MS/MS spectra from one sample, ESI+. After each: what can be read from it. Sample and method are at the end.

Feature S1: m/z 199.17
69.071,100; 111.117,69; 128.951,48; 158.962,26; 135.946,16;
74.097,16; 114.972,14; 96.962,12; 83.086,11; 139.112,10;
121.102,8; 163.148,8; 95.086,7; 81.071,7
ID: Small ions: 111.117 C8H15+, 95.086 C7H11+, 83.086 C6H11+, 81.071 C6H9+, 69.071 C5H9+. Retention time: 26.5 min.

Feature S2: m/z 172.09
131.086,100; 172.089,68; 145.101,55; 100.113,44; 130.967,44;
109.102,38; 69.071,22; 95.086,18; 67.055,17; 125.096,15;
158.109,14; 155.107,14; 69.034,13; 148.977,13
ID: Small ions: 131.086 C10H11+, 125.096 C8H13O+, 109.102 C8H13+, 95.086 C7H11+, 69.071 C5H9+, 67.055 C5H7+. Retention time: 26.6 min.

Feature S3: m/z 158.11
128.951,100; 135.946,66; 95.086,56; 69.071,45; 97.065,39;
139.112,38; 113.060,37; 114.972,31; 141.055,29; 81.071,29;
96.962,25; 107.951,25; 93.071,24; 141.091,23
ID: Small ions: 93.071 C7H9+. Retention time: 26.5 min.

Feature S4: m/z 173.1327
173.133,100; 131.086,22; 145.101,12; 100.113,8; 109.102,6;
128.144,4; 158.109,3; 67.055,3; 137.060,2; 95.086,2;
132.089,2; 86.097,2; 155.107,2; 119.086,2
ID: Small ions: 145.101 C11H13+, 131.086 C10H11+, 119.086 C9H11+, 95.086 C7H11+, 67.055 C5H7+. Retention time: 26.4 min.

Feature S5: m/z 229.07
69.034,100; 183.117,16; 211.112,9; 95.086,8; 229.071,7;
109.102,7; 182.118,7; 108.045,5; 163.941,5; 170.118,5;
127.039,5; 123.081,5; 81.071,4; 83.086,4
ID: Small ions: 127.039 C6H7O3+, 108.045 C6H6NO+, 95.086 C7H11+, 69.034 C4H5O+. Retention time: 26.5 min.

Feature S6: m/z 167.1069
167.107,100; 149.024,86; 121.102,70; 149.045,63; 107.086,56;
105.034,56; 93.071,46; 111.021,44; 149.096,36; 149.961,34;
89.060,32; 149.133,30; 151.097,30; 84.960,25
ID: Small ions: 121.102 C9H13+, 107.086 C8H11+, 93.071 C7H9+, 89.060 C4H9O2+. Retention time: 26.6 min.

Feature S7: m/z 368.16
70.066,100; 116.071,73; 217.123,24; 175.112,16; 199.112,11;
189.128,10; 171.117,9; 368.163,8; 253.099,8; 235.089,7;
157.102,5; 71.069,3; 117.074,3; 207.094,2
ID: Small ions: 171.117 C13H15+, 116.071 C5H10NO2+, 70.066 C4H8N+. Retention time: 26.6 min.

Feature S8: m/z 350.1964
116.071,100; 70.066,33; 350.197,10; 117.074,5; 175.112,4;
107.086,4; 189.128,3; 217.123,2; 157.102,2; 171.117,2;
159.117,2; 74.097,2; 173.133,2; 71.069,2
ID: Small ions: 116.071 C5H10NO2+, 70.066 C4H8N+. Retention time: 26.5 min.

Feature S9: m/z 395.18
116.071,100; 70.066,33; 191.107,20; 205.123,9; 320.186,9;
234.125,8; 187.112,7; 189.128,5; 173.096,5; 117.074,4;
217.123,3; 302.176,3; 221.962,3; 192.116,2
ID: Small ions: 116.071 C5H10NO2+, 70.066 C4H8N+. Retention time: 26.6 min.

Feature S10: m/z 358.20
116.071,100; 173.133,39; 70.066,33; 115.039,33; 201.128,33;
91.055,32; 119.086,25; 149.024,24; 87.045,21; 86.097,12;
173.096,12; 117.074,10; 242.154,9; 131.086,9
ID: Small ions: 131.086 C10H11+, 119.086 C9H11+, 116.071 C5H10NO2+, 115.039 C5H7O3+, 91.055 C7H7+, 87.045 C4H7O2+, 86.097 C5H12N+, 70.066 C4H8N+. Retention time: 26.4 min.

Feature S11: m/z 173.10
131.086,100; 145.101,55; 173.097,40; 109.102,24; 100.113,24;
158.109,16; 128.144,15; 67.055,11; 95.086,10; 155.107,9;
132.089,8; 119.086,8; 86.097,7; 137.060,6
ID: Small ions: 109.102 C8H13+, 100.113 C6H14N+, 95.086 C7H11+, 67.055 C5H7+. Retention time: 26.5 min.

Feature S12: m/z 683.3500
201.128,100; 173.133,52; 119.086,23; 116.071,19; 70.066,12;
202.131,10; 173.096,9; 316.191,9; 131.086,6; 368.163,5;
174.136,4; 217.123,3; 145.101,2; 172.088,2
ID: Small ions: 131.086 C10H11+, 119.086 C9H11+, 116.071 C5H10NO2+, 70.066 C4H8N+. Retention time: 26.5 min.

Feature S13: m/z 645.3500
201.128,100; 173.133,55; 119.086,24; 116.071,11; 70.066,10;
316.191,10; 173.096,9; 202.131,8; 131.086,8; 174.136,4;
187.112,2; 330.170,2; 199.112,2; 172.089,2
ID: Small ions: 131.086 C10H11+, 119.086 C9H11+, 116.071 C5H10NO2+, 70.066 C4H8N+. Retention time: 26.4 min.

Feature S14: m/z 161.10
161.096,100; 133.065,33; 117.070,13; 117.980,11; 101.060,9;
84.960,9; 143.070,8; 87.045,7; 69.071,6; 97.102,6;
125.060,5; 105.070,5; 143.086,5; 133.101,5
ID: Small ions: 97.102 C7H13+, 69.071 C5H9+. Retention time: 26.6 min.

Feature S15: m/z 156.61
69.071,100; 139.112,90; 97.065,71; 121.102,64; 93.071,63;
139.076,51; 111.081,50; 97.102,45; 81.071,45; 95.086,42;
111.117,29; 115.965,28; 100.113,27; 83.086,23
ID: Unknown. Retention time: 26.5 min.

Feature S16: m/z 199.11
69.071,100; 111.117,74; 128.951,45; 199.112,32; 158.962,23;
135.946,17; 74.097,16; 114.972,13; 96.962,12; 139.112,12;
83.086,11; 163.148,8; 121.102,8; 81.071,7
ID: Small ions: 121.102 C9H13+, 111.117 C8H15+, 83.086 C6H11+, 81.071 C6H9+, 74.097 C4H12N+, 69.071 C5H9+. Retention time: 26.6 min.

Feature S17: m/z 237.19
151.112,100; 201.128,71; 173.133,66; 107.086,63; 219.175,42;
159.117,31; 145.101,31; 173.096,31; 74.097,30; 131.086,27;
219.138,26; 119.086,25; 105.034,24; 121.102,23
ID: Not annotated. Retention time: 26.4 min.

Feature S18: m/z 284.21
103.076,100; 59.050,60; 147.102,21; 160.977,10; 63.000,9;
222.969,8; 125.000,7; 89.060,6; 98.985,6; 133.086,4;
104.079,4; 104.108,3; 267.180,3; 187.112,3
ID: Small ions: 59.050 C3H7O+. Retention time: 26.6 min.

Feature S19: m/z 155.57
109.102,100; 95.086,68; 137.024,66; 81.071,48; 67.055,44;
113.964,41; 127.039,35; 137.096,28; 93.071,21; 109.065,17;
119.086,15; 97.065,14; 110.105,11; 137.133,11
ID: Not annotated. Retention time: 26.6 min.

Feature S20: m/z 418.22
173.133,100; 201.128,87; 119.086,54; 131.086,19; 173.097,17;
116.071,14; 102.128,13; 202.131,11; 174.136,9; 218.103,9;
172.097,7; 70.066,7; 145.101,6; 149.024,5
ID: Small ions: 145.101 C11H13+, 131.086 C10H11+, 119.086 C9H11+, 116.071 C5H10NO2+, 102.128 C6H16N+, 70.066 C4H8N+. Retention time: 26.6 min.

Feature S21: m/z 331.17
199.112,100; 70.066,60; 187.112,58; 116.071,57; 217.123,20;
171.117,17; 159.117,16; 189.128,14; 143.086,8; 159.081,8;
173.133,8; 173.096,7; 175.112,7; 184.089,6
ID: Small ions: 171.117 C13H15+, 159.117 C12H15+, 143.086 C11H11+, 116.071 C5H10NO2+, 70.066 C4H8N+. Retention time: 26.5 min.

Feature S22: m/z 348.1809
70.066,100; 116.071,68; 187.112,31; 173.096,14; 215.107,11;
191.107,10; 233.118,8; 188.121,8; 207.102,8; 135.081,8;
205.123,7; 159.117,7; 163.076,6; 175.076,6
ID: Small ions: 159.117 C12H15+, 116.071 C5H10NO2+, 70.066 C4H8N+. Retention time: 26.5 min.

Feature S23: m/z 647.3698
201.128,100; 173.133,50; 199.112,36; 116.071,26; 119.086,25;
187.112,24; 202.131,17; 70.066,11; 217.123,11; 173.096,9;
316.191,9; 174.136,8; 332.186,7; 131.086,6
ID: Small ions: 131.086 C10H11+, 119.086 C9H11+, 116.071 C5H10NO2+, 70.066 C4H8N+. Retention time: 26.4 min.

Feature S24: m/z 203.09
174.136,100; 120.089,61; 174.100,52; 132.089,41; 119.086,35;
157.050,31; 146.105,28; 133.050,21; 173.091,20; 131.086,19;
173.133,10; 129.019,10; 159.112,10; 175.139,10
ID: Small ions: 131.086 C10H11+, 119.086 C9H11+. Retention time: 26.6 min.

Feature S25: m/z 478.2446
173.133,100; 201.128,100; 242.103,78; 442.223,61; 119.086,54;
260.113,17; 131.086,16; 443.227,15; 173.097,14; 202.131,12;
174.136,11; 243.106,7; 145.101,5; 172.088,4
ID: Small ions: 131.086 C10H11+, 119.086 C9H11+. Retention time: 26.5 min.

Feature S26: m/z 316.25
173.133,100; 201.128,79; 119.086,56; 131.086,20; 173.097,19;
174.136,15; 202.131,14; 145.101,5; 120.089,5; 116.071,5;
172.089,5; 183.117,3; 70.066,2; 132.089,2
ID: Small ions: 116.071 C5H10NO2+. Retention time: 26.5 min.

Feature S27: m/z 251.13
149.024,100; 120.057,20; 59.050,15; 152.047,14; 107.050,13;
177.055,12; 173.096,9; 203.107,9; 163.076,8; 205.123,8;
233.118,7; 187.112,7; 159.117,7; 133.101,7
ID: Small ions: 159.117 C12H15+, 133.101 C10H13+, 107.050 C7H7O+, 59.050 C3H7O+. Retention time: 26.6 min.

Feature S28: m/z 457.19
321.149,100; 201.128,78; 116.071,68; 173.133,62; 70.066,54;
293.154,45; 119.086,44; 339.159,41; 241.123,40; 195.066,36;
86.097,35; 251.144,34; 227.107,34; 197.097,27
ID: Small ions: 119.086 C9H11+, 116.071 C5H10NO2+, 86.097 C5H12N+, 70.066 C4H8N+. Retention time: 26.5 min.

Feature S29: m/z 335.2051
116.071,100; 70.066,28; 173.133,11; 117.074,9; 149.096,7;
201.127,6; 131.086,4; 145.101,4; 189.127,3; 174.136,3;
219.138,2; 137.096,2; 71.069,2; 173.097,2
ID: Tentative composition C19H28NO4+. What was isolated is the M+1 isotope of that ion. Confidence 0.75. Retention time: 26.4 min.

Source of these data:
Sample origin: Aspergillus aculeatus
MS platform: Q Exactive
Dataset: FAC-MS A terreus
Keywords: FAC-MS
Repository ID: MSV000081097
